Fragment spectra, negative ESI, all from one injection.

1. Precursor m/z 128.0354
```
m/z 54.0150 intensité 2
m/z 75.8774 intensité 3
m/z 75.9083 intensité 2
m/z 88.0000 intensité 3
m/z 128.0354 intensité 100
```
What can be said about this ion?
Ion formula probably C5H6NO3-. It comes off at 18.6 min. CE 40.

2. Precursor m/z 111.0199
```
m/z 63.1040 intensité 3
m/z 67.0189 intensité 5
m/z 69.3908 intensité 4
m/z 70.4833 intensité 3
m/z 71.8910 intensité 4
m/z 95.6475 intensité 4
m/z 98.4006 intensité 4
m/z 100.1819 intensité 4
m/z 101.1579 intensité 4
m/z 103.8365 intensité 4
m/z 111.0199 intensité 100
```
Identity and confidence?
The ion is C4H3N2O2-. This scan alone may not settle the call. It comes off at 18.5 min. CE 40.

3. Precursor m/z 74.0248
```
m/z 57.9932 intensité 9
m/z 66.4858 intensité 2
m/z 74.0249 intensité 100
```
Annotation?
Ion formula probably C2H4NO2-. This scan alone may not settle the call. It comes off at 18.6 min. CE 40.
Annotated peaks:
- 57.9932 = CNO2- loss of CH4
- 74.0249 = precursor
Ranked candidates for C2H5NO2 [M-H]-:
- Acetohydroxamic acid, CC(=O)NO (0.15)
- not listed (0.85)

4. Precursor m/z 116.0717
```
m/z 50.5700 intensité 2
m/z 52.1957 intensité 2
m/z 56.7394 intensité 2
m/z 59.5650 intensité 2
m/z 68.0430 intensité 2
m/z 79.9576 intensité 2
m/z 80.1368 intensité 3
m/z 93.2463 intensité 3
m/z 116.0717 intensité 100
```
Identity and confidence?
The ion is C5H10NO2-. This scan alone may not settle the call. It comes off at 18.6 min. CE 40.

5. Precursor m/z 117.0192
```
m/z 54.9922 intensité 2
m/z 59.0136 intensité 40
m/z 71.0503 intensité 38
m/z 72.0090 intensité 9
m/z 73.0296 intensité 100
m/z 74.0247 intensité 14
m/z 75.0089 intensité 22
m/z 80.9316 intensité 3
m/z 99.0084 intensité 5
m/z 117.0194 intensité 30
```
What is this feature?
Tentatively Succinic acid, O=C(O)CCC(=O)O (C4H6O4, [M-H]-). The spectrum may be mixed. It comes off at 18.7 min. CE 40.
Annotated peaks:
- 59.0136 = C2H3O2- loss of C2H2O2
- 73.0296 = C3H5O2- loss of CO2
- 75.0089 = C2H3O3- loss of C2H2O
- 99.0084 = C4H3O3- loss of H2O
- 117.0194 = precursor
Ranked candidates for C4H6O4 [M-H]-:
- Succinic acid, O=C(O)CCC(=O)O (0.56)
- not listed (0.44)

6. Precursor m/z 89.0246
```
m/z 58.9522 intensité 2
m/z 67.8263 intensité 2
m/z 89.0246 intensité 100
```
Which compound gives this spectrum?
The ion is C3H5O3-. Possibly formed in the source. It comes off at 18.6 min. CE 40.

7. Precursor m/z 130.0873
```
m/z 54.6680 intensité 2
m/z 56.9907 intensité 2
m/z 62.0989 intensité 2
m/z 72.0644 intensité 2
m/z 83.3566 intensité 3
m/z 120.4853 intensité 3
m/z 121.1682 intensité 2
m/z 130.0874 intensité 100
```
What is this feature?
The ion is C6H12NO2-. This scan alone may not settle the call. It comes off at 18.6 min. CE 40.

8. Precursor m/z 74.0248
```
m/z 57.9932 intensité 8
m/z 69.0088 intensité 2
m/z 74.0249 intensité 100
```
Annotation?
Tentatively Acetohydroxamic acid, CC(=O)NO (C2H5NO2, [M-H]-). Class: Carboxylic acids and derivatives. This scan alone may not settle the call. It comes off at 18.4 min. CE 40.
Annotated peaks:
- 57.9932 = CNO2- loss of CH4
- 74.0249 = precursor
Ranked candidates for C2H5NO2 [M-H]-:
- Acetohydroxamic acid, CC(=O)NO (0.69)
- not listed (0.31)

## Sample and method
Source: Mus musculus
Instrument: Thermo Q Exactive Orbitrap
Study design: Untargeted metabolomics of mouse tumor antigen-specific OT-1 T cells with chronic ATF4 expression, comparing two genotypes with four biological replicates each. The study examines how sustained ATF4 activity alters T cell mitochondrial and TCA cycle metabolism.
Sample metadata: material: T cells; extract: 80% methanol; chromatography: HILIC; XBridge Amide (100 x 4.6mm,3.5um)
